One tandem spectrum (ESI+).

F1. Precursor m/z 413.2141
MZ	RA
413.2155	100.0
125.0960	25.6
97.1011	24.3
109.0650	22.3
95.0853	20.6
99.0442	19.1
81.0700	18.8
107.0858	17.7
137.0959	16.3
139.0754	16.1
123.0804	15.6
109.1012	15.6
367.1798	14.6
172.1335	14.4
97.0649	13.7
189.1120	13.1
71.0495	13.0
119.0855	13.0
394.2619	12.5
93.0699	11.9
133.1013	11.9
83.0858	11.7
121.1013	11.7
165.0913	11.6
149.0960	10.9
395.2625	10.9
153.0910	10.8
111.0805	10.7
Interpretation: Small ions: 172.1335 C9H18NO2+, 165.0913 C10H13O2+, 149.0960 C10H13O+, 137.0959 C9H13O+, 133.1013 C10H13+, 121.1013 C9H13+, 119.0855 C9H11+, 111.0805 C7H11O+, 109.1012 C8H13+, 109.0650 C7H9O+, 107.0858 C8H11+, 99.0442 C5H7O2+, 97.1011 C7H13+, 97.0649 C6H9O+, 95.0853 C7H11+, 93.0699 C7H9+, 83.0858 C6H11+, 81.0700 C6H9+, 71.0495 C4H7O+. RT 242 s.

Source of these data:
Acquired on: Q Exactive
This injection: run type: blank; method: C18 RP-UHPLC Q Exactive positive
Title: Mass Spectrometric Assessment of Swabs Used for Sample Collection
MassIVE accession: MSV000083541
